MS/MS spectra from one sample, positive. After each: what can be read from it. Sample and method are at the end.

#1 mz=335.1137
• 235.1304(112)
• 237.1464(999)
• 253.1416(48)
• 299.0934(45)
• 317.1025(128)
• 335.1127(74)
Tentative formulas, best first: C9H25N2O7P2+ (79% of fragment height). Top candidate: [M+H]+ of C9H24N2O7P2. If C9H25N2O7P2+: fragments: 317.1025 C9H23N2O6P2+, 299.0934 C9H21N2O5P2+. Observed at 3.4 min.

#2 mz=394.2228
• 312.1965(40) C20H26NO2+
• 314.1561(64)
• 314.2107(27)
• 330.2063(82) C20H28NO3+
• 340.1915(96) C21H26NO3+
• 348.2205(25)
• 358.2011(155)
• 376.2124(564) C21H30NO5+
• 394.2232(999) C21H32NO6+ precursor
Tentative composition C21H32NO6+. Observed at 4.5 min.

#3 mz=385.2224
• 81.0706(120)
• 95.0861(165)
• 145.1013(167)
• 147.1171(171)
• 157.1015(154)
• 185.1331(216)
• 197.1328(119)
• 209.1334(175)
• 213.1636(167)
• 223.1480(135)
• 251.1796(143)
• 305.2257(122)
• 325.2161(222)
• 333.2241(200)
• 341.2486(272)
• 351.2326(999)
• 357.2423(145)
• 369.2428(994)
Low-mass fragments fit 157.1015 C12H13+, 147.1171 C11H15+, 145.1013 C11H13+, 95.0861 C7H11+, 81.0706 C6H9+. Observed at 6.2 min.

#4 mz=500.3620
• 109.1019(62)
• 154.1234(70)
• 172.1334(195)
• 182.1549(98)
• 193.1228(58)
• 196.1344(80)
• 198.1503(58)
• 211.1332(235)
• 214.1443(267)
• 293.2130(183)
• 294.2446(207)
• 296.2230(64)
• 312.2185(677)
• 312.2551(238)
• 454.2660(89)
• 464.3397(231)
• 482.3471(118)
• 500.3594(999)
Low-mass fragments fit 154.1234 C9H16NO+, 109.1019 C8H13+. Observed at 6.5 min.

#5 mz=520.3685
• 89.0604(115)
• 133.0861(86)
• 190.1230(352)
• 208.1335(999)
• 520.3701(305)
Tentative formulas, best first: C27H54NO6S+ (90% of fragment height). If C27H54NO6S+: fragments: 208.1335 C12H18NO2+, 190.1230 C12H16NO+. Observed at 6.8 min.

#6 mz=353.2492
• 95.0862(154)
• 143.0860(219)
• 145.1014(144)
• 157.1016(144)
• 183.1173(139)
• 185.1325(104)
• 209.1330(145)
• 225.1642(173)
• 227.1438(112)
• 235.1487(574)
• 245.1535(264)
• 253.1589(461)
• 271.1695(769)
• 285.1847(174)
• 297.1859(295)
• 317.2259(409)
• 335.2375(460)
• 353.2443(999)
Tentative formulas, best first: C24H33O2+ (77% of fragment height). If C24H33O2+: assigned ions: 335.2375 C24H31O+, 297.1859 C20H25O2+, 271.1695 C18H23O2+, 253.1589 C18H21O+, 235.1487 C18H19+, 227.1438 C16H19O+, 225.1642 C17H21+, 209.1330 C16H17+, 185.1325 C14H17+, 183.1173 C14H15+, 157.1016 C12H13+, 145.1014 C11H13+, 143.0860 C11H11+, 95.0862 C7H11+. Observed at 7.0 min.

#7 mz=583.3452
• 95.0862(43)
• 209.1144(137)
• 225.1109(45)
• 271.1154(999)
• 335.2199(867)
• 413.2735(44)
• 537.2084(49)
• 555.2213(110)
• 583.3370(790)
Not annotated. Observed at 7.5 min.

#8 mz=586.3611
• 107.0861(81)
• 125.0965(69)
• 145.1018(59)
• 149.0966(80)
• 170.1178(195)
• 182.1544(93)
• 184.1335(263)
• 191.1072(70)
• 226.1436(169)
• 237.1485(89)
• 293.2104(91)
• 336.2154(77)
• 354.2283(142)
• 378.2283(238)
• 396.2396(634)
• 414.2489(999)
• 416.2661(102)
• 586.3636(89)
Low-mass fragments fit 149.0966 C10H13O+, 145.1018 C11H13+, 125.0965 C8H13O+, 107.0861 C8H11+. Observed at 7.7 min.

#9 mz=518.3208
• 81.0708(61) C6H9+
• 83.0859(51) C6H11+
• 85.1014(50) C6H13+
• 86.0971(315) C5H12N+
• 95.0861(95) C7H11+
• 104.1069(52) C5H14NO+
• 109.1018(61) C8H13+
• 146.9821(999) C2H5NaO4P+
• 257.2455(43)
• 313.2742(573) C19H37O3+
• 459.2490(756) C21H41NaO7P+
• 518.3174(442)
A weak lead: LPC 16:0, C24H50NO7P, [M+Na]+. Observed at 9.3 min.

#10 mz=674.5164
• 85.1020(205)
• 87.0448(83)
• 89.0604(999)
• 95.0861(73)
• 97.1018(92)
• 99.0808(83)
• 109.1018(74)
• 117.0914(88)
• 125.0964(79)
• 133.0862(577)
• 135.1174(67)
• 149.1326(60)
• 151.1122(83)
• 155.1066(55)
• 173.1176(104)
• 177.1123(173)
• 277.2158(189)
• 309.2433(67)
Low-mass fragments fit 151.1122 C10H15O+, 149.1326 C11H17+, 135.1174 C10H15+, 117.0914 C6H13O2+, 109.1018 C8H13+, 99.0808 C6H11O+, 97.1018 C7H13+, 95.0861 C7H11+, 89.0604 C4H9O2+, 87.0448 C4H7O2+, 85.1020 C6H13+. Observed at 9.7 min.

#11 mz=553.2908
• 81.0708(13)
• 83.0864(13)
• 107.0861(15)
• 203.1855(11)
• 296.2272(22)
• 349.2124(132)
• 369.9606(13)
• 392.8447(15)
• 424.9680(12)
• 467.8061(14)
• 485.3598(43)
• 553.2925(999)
Low-mass fragments fit 107.0861 C8H11+, 83.0864 C6H11+, 81.0708 C6H9+. Observed at 10.5 min.

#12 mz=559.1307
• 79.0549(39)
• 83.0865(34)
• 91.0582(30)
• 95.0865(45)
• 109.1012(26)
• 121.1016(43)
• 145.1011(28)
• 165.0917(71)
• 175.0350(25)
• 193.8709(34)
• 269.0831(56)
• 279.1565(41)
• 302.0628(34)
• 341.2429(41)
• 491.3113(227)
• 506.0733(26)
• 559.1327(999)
Low-mass fragments fit 145.1011 C11H13+, 121.1016 C9H13+, 109.1012 C8H13+, 95.0865 C7H11+, 83.0865 C6H11+, 79.0549 C6H7+. Observed at 10.6 min.

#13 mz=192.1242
• 83.0611(95) C4H7N2+
• 108.0561(119) C5H6N3+
• 109.0766(240) C6H9N2+
• 110.0718(372) C5H8N3+
• 111.0796(237)
• 112.0874(241) C5H10N3+
• 122.0718(72) C6H8N3+
• 124.0874(161) C6H10N3+
• 134.0715(173) C7H8N3+
• 136.0872(72) C7H10N3+
• 138.1027(70) C7H12N3+
• 149.0824(251) C7H9N4+
• 150.1027(247) C8H12N3+
• 151.0980(496) C7H11N4+
• 152.1056(139) C7H12N4+•
• 165.1138(91) C8H13N4+
• 175.0981(343) C9H11N4+
• 192.1246(999) C9H14N5+ precursor
Tentative composition C9H14N5+. Observed at 10.8 min.

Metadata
Organism or sample type: Mus musculus
Instrument: Q Exactive
Method: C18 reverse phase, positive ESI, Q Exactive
Health: healthy
Material: feces
Extract: methanol-water (4:1)
Title: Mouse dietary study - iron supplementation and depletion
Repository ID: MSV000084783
